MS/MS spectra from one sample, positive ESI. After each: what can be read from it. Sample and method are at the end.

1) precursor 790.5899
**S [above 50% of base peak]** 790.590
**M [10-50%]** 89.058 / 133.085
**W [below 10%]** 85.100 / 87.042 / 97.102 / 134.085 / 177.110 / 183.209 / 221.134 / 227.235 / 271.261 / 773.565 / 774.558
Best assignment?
Losses from the precursor: NH3 to 773.565. Likely formula C39H80O14 ([M+NH4]+, ion C39H84NO14+). Estimated probability 0.81. Observed at 410 s.
Candidates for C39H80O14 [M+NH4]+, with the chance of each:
  0.45 CCCCCCCCCCCCCOCCOCCOCCOCCOCCOCCOCCOCCOCCOCCOCCOCCOCCO
  0.05 CC(C)CCCCCCCCCCOCCOCCOCCOCCOCCOCCOCCOCCOCCOCCOCCOCCOCCO
  0.50 other

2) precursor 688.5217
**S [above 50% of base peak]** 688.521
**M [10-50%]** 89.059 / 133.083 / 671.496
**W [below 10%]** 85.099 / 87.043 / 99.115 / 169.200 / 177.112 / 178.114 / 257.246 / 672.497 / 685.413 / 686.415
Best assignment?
Losses from the precursor: NH3 to 671.496. Likely formula C34H70O12 ([M+NH4]+, ion C34H74NO12+). Class: Organooxygen compounds. Estimated probability 0.83. Observed at 396 s.
Candidates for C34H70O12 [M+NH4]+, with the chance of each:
  0.48 CCCCCCCCCCCCOCCOCCOCCOCCOCCOCCOCCOCCOCCOCCOCCO
  0.52 other

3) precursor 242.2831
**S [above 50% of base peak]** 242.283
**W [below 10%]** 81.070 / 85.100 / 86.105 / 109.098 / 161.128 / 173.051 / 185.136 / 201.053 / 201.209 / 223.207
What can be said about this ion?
Ion formula C16H36N+; adduct and structure open. Observed at 404 s.

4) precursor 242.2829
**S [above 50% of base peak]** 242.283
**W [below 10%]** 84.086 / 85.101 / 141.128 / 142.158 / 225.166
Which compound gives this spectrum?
Ion formula C16H36N+; adduct and structure open. Observed at 406 s.

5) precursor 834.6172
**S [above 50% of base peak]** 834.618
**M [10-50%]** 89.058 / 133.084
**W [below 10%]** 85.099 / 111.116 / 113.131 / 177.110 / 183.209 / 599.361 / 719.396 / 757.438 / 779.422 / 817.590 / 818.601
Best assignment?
Losses from the precursor: NH3 to 817.590. Low-mass fragments fit 113.131 C8H17+, 111.116 C8H15+, 89.058 C4H9O2+, 85.099 C6H13+. No confident formula. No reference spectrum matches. Observed at 410 s.

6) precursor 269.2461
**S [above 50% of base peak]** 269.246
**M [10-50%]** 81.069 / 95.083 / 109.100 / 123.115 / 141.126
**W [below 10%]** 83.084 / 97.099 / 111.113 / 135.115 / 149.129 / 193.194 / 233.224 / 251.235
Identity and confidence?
Losses from the precursor: H2O to 251.235, 2 H2O to 233.224. Likely formula C17H32O2 ([M+H]+, ion C17H33O2+). Estimated probability 0.73. Observed at 406 s.
Candidates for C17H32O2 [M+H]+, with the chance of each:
  0.11 heptadecane-2,9-dione, CCCCCCCCC(=O)CCCCCCC(C)=O
  0.89 other

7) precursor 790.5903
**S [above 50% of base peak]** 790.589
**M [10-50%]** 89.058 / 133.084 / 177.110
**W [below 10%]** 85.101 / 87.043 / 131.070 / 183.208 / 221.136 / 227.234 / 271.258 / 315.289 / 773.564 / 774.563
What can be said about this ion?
Losses from the precursor: NH3 to 773.564. Likely formula C39H80O14 ([M+NH4]+, ion C39H84NO14+). Class: Organooxygen compounds. Estimated probability 0.90. Observed at 412 s.
Candidates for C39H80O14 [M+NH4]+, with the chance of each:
  0.37 CCCCCCCCCCCCCOCCOCCOCCOCCOCCOCCOCCOCCOCCOCCOCCOCCOCCO
  0.06 CC(C)CCCCCCCCCCOCCOCCOCCOCCOCCOCCOCCOCCOCCOCCOCCOCCOCCO
  0.57 other

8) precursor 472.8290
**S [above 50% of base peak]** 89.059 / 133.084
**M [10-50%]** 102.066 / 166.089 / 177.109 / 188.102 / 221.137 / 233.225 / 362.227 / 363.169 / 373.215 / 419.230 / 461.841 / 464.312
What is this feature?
Low-mass fragments fit 89.059 C4H9O2+. No confident formula. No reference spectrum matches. Observed at 407 s.

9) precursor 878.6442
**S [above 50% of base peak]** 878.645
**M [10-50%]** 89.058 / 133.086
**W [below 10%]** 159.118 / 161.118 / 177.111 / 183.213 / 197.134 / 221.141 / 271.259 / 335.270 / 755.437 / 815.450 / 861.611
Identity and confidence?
Losses from the precursor: NH3 to 861.611. Low-mass fragments fit 89.058 C4H9O2+. No confident formula. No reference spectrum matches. Observed at 408 s.

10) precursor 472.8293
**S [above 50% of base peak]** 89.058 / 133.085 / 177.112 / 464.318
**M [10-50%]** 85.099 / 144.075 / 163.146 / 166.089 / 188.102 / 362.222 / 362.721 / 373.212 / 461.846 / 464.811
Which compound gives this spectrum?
Low-mass fragments fit 89.058 C4H9O2+, 85.099 C6H13+. No confident formula. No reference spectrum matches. Observed at 408 s.

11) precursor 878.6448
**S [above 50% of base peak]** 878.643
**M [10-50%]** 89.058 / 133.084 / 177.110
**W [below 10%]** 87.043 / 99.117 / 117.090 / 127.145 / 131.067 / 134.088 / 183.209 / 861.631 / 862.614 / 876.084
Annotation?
Tentative composition C43H92NO16+. This scan alone may not settle the call. Estimated probability 0.71. Observed at 411 s.
Candidates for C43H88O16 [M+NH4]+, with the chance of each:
  0.21 CCCCCCCCCCCCCOCCOCCOCCOCCOCCOCCOCCOCCOCCOCCOCCOCCOCCOCCOCCO
  0.79 other

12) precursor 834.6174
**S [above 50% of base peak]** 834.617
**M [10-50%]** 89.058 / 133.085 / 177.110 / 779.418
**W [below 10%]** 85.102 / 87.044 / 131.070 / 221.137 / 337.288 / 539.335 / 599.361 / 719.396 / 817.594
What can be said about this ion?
Losses from the precursor: NH3 to 817.594. Low-mass fragments fit 89.058 C4H9O2+, 87.044 C4H7O2+. No confident formula. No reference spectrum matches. Observed at 409 s.

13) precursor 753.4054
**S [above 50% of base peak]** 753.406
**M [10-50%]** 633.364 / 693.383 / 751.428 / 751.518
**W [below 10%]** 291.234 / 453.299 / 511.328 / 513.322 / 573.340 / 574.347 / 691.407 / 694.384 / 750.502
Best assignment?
Losses from the precursor: C2H4O2 to 693.383, C6H12O6 to 573.340. No confident formula. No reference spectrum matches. Observed at 406 s.

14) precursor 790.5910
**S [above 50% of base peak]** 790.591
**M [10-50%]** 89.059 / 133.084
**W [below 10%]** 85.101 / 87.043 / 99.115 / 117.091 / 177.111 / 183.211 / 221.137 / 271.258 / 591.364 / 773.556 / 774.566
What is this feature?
Losses from the precursor: NH3 to 773.556. Low-mass fragments fit 99.115 C7H15+, 89.059 C4H9O2+, 87.043 C4H7O2+, 85.101 C6H13+. No confident formula. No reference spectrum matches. Observed at 411 s.

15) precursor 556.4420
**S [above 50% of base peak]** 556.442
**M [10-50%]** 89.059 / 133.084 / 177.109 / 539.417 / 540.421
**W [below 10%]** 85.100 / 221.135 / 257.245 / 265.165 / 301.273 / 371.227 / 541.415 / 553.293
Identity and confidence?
Losses from the precursor: NH3 to 539.417. Ion formula C28H62NO9+; adduct and structure open. Estimated probability 1.00. Observed at 396 s.

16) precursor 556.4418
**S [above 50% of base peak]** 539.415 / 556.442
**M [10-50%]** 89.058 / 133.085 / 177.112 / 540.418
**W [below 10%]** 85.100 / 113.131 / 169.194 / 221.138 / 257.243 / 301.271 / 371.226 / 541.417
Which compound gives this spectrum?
Losses from the precursor: NH3 to 539.415. [M+NH4]+ of C28H58O9; a weak lead is Octaethylene glycol monododecyl ether, CCCCCCCCCCCCOCCOCCOCCOCCOCCOCCOCCOCCO or something close to it. Estimated probability 0.63. Observed at 397 s.
Candidates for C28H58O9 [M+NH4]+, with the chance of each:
  0.63 Octaethylene glycol monododecyl ether, CCCCCCCCCCCCOCCOCCOCCOCCOCCOCCOCCOCCO
  0.37 other

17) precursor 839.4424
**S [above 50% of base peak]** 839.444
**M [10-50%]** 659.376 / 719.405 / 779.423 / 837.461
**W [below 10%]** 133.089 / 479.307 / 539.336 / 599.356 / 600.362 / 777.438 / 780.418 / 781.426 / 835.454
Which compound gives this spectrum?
Losses from the precursor: C2H4O2 to 779.423, C6H12O6 to 659.376. No confident formula. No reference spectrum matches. Observed at 407 s.

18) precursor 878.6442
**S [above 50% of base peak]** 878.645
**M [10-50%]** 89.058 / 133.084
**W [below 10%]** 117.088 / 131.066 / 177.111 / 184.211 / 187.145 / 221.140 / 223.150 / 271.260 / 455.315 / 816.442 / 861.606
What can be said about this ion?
Low-mass fragments fit 89.058 C4H9O2+. No confident formula. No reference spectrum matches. Observed at 409 s.

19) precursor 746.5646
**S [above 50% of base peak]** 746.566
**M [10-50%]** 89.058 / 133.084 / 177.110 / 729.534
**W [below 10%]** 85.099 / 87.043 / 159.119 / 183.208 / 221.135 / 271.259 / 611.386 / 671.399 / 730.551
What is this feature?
Losses from the precursor: NH3 to 729.534. Low-mass fragments fit 89.058 C4H9O2+, 87.043 C4H7O2+, 85.099 C6H13+. No confident formula. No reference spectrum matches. Observed at 411 s.

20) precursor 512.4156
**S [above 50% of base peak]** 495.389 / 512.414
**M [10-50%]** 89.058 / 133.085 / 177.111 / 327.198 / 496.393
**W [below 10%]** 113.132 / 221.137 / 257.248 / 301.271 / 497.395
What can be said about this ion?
Losses from the precursor: NH3 to 495.389. [M+NH4]+ of C26H54O8; a weak lead is Dodecylheptaglycol, CCCCCCCCCCCCOCCOCCOCCOCCOCCOCCOCCO or something close to it. Class: Organooxygen compounds. Estimated probability 0.69. Observed at 398 s.
Candidates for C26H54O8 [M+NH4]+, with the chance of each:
  0.69 Dodecylheptaglycol, CCCCCCCCCCCCOCCOCCOCCOCCOCCOCCOCCO
  0.31 other

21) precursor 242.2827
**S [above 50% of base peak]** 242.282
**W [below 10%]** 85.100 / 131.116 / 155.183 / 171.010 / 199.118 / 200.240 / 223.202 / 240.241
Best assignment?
Ion formula C16H36N+; adduct and structure open. Observed at 407 s.

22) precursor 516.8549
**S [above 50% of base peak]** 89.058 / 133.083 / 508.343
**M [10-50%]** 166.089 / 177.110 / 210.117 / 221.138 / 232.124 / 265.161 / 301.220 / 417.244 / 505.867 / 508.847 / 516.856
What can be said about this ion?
Low-mass fragments fit 89.058 C4H9O2+. No confident formula. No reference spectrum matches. Observed at 407 s.

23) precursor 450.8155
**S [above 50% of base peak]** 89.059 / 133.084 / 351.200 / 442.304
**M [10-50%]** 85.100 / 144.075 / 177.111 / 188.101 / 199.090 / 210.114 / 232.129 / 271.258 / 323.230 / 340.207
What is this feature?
Low-mass fragments fit 89.059 C4H9O2+, 85.100 C6H13+. No confident formula. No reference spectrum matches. Observed at 410 s.

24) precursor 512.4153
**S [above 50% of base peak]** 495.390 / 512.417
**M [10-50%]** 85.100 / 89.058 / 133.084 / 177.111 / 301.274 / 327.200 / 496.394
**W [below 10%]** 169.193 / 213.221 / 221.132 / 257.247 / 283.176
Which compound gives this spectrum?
Losses from the precursor: NH3 to 495.390. Ion formula C26H58NO8+; adduct and structure open. Observed at 397 s.

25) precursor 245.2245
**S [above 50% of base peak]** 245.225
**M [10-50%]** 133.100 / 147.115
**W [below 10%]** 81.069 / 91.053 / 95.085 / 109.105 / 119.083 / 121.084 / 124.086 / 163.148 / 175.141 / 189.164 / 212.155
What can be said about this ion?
Tentative composition C18H29+. Estimated probability 0.86. Observed at 403 s.

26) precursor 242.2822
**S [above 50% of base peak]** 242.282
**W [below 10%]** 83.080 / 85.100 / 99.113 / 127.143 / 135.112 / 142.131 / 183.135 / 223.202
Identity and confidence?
Ion formula C16H36N+; adduct and structure open. Observed at 409 s.

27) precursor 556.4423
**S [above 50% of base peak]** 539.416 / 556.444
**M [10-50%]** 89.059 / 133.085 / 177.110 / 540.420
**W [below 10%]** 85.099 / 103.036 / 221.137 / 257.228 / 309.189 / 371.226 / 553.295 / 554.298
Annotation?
Losses from the precursor: NH3 to 539.416. Low-mass fragments fit 103.036 C4H7O3+, 89.059 C4H9O2+, 85.099 C6H13+. No confident formula. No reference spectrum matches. Observed at 396 s.

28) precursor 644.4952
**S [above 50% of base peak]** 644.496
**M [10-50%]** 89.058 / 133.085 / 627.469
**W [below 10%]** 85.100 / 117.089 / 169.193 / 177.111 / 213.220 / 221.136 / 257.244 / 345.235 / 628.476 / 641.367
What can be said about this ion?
Losses from the precursor: NH3 to 627.469. Ion formula C32H70NO11+; adduct and structure open. Observed at 395 s.

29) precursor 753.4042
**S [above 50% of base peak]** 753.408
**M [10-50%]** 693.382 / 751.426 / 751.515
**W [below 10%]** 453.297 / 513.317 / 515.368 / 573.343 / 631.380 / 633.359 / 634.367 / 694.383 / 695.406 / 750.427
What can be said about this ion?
Losses from the precursor: C2H4O2 to 693.382, C6H12O6 to 573.343. No confident formula. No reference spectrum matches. Observed at 405 s.

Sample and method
Sample origin: Homo sapiens
MS platform: maXis impact HD
Preparation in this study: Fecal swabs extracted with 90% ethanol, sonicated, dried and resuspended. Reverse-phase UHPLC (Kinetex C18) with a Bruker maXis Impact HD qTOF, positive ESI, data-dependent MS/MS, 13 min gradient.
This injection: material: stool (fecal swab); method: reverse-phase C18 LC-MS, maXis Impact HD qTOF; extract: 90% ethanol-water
Data set: American Gut Phase 1 - Metabolomics
Tags: human, stool, fecal, metabolome
Repository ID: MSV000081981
